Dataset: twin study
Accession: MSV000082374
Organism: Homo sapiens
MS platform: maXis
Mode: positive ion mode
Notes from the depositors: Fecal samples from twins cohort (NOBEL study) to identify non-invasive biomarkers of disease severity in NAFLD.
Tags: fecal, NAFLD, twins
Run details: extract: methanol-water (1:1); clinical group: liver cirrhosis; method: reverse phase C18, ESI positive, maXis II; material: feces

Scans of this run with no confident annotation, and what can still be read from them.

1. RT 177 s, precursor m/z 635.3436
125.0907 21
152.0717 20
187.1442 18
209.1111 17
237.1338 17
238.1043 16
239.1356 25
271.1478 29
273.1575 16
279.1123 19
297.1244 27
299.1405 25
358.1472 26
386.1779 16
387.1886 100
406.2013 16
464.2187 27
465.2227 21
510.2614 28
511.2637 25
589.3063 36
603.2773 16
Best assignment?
No confident formula. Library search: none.

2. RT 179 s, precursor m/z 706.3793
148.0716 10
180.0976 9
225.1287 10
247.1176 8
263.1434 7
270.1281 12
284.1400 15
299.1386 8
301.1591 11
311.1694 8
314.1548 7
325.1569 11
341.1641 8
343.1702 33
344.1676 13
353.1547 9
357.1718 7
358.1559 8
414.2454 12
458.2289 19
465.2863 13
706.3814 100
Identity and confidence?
Candidate ion formulas, none certain: C37H56NO12+ (score 0.11, explains 100%). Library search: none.

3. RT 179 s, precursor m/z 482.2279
195.0962 9 C6H15N2O5+
196.0967 12 C10H14NO3+
197.1059 32 C13H13N2+
209.1039 13
211.1228 48 C14H15N2+
225.1028 21 C14H13N2O+
226.1057 16 C11H16NO4+
239.1162 10 C15H15N2O+
240.1246 14
269.1308 27 C21H17+
270.1315 19 C13H20NO5+
271.1441 32
272.1441 10 C20H18N+
299.1393 30
329.1554 12
330.1567 25 C21H20N3O+
331.1643 20
358.1539 53
359.1594 100
360.1610 15
454.2313 12 C25H32N3O5+
482.2267 62 precursor
Identity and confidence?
Ion C26H32N3O6+, likely [M+H]+ of C26H31N3O6; structure open. This scan alone may not settle the call.

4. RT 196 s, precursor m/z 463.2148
91.0537 13 C7H7+
93.0695 14 C7H9+
120.0815 9 C8H10N+
124.1066 7
135.1176 5 C10H15+
148.0908 6
149.0971 6 C10H13O+
157.1009 6 C12H13+
169.1007 6 C13H13+
181.0793 6
193.1130 7
196.1157 22
197.1118 12
221.0826 7 C12H14ClN2+
252.1367 100 C17H18NO+
253.1465 6 C14H22ClN2+
268.1035 5
408.2622 5
419.6784 7
460.3398 7
461.2737 11
463.2187 32
Identity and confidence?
Tentatively desmethyl loperamide, CNC(=O)C(CCN1CCC(O)(c2ccc(Cl)cc2)CC1)(c1ccccc1)c1ccccc1 (C28H31ClN2O2, [M+H]+).
Candidates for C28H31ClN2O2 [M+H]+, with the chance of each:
desmethyl loperamide, CNC(=O)C(CCN1CCC(O)(c2ccc(Cl)cc2)CC1)(c1ccccc1)c1ccccc1 (0.56)
none of these (0.44)

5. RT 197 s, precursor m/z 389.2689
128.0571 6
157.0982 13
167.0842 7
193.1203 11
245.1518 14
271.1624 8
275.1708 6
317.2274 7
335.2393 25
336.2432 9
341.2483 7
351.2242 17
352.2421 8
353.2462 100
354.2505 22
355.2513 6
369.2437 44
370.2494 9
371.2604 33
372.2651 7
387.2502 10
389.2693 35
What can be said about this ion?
Tentatively 7-Ketodeoxycholic acid, CC(CCC(=O)O)C1CCC2C3C(=O)CC4CC(O)CCC4(C)C3CC(O)C12C or a related isomer (C24H38O5, [M+H-H2O]+).

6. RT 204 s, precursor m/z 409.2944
109.0974 4
121.1040 6
145.0979 7
147.1163 5 C11H15+
159.1159 8 C12H15+
162.1348 4
179.1431 5 C12H19O+
191.1378 4
193.1208 5 C12H17O2+
207.1406 9
287.1983 4
319.2415 6 C24H31+
337.2506 15 C24H33O+
338.2580 6
353.2515 15
354.2603 5
355.2616 100 C24H35O2+
356.2665 20
371.2569 15
373.2760 44
374.2744 5
407.2804 7
What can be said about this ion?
[M+H]+ of C24H40O5; probably Muricholic acid, CC(CCC(=O)O)C1CCC2C3C(O)C(O)C4CC(O)CCC4(C)C3CCC12C or a near isomer.
Candidates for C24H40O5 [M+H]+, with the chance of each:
Muricholic acid, CC(CCC(=O)O)C1CCC2C3C(O)C(O)C4CC(O)CCC4(C)C3CCC12C (0.17)
3alpha,11beta,12beta-Trihydroxy-5beta-cholan-24-oic Acid, CC(CCC(=O)O)C1CCC2C3CCC4CC(O)CCC4(C)C3C(O)C(O)C12C (0.04)
3beta,5alpha,6beta-Trihydroxycholan-24-oic Acid, CC(CCC(=O)O)C1CCC2C3CC(O)C4(O)CC(O)CCC4(C)C3CCC12C (0.03)
none of these (0.76)

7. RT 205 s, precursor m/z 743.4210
83.0477 16 C5H7O+
85.0261 75 C4H5O2+
95.0851 16 C7H11+
109.1001 40 C8H13+
111.0428 28 C6H7O2+
119.0849 37 C9H11+
129.0538 66 C6H9O3+
135.1146 19 C10H15+
147.0640 67 C6H11O4+
149.1317 32 C11H17+
159.1140 21 C12H15+
191.1814 19
201.0748 18 C9H13O5+
239.0892 27 C12H15O5+
271.2394 85 C20H31+
281.2186 18
293.1219 44 C12H21O8+
309.1185 26 C12H21O9+
313.2484 18 C22H33O+
399.2865 45 C26H39O3+
417.3004 100 C26H41O4+
418.3036 31
What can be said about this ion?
Ion C38H63O14+, likely [M+H]+ of C38H62O14; structure open. Likely class: Prenol lipids.

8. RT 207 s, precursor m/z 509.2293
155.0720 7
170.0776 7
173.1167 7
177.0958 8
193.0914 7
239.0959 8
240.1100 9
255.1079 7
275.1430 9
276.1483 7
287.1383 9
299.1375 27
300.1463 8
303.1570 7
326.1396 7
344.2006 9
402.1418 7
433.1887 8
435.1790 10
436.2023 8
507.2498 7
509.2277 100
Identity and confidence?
No confident formula. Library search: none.

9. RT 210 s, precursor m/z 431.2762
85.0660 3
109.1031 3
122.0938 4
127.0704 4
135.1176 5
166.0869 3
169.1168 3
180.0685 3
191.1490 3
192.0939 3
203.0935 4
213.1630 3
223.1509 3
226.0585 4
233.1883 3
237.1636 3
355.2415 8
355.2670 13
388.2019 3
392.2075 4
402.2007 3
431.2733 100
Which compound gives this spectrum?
Ion formula probably C24H40NaO5+. This ion alone may not settle the call.

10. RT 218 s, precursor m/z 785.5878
119.0818 7
121.0932 6
133.1037 4
135.0809 5 C9H11O+
153.1270 5 C10H17O+
161.1304 10 C12H17+
181.1204 12 C11H17O2+
189.1642 5 C14H21+
195.1358 9 C12H19O2+
201.1664 9
215.1888 10
224.1118 5
235.1702 6 C15H23O2+
243.2106 6 C18H27+
247.1673 9 C16H23O2+
256.2178 5
301.2253 5
339.2596 7
357.2802 100 C24H37O2+
358.2778 19
584.3103 5
666.3002 5
Identity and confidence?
Ion formula probably C48H81O8+.

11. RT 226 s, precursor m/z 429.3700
83.0477 11 C5H7O+
84.0804 40 C5H10N+
101.1088 8
121.1030 17
129.0694 16 C10H9+
129.1004 32 C6H13N2O+
137.1319 11 C10H17+
143.0883 8
145.0907 7
147.1090 9
159.1168 7 C12H15+
161.1368 8
173.1245 9
175.1100 8 C12H15O+
186.9700 9
219.1399 12
255.0617 8
382.6875 8
411.3579 100 C24H47N2O3+
412.3546 17
427.3408 10
429.3669 52 precursor
Annotation?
Ion formula probably C24H49N2O4+. This scan alone may not settle the call.

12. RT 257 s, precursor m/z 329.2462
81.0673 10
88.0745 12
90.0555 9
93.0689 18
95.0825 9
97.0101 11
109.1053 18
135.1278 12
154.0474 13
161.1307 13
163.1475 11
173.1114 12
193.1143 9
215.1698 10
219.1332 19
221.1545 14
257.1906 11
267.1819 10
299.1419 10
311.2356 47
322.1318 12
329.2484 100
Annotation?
Composition C22H33O2+; not identified further.

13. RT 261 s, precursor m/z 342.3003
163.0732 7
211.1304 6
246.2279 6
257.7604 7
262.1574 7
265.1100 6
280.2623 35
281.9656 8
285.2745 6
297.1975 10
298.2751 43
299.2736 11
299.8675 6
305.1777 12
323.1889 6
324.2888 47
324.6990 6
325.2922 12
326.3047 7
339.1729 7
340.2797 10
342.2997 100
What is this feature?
Ion formula probably C20H40NO3+.

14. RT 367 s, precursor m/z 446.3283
83.0814 6
95.0841 5 C7H11+
109.1003 5 C8H13+
123.0208 4
136.0744 38 C8H10NO+
137.0900 7
149.1263 8
162.0168 5
165.0896 100 C10H13O2+
182.0805 44 C9H12NO3+
183.0838 10
183.9205 5
184.0896 5
186.9373 5
188.0788 5
189.0865 7
203.0986 9
232.0916 4
314.6790 7
389.3494 4
427.2638 6
428.3135 4 C27H42NO3+
What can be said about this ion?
Ion formula probably C27H44NO4+. Likely class: Carboxylic acids and derivatives.

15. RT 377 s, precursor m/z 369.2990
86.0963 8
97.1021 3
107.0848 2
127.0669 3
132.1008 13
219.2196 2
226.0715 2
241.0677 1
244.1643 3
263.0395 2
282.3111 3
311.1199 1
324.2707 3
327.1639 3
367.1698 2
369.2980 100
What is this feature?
By mass alone: 97.1021 C7H13+, 86.0963 C5H12N+. Often a marker: 86.0963 (leucine or isoleucine immonium); isomers are possible. No confident formula. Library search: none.

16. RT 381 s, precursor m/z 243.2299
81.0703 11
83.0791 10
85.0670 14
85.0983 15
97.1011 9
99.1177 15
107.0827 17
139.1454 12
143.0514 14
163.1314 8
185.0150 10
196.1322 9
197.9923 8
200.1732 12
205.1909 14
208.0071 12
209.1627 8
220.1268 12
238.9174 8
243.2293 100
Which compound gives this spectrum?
Ion formula probably C15H31O2+. This scan alone may not settle the call.

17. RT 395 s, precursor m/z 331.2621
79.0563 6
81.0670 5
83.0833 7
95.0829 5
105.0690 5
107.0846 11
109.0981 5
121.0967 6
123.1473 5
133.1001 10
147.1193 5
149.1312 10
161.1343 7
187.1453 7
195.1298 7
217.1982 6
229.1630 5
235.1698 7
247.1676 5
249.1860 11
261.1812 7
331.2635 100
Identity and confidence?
Composition C22H35O2+; not identified further.

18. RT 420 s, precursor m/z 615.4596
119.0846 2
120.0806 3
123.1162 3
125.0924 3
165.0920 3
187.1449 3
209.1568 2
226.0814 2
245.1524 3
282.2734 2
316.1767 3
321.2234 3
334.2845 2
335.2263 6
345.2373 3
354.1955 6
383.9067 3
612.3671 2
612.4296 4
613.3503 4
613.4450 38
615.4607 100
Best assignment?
Ion formula probably C36H64NaO6+. This scan alone may not settle the call.
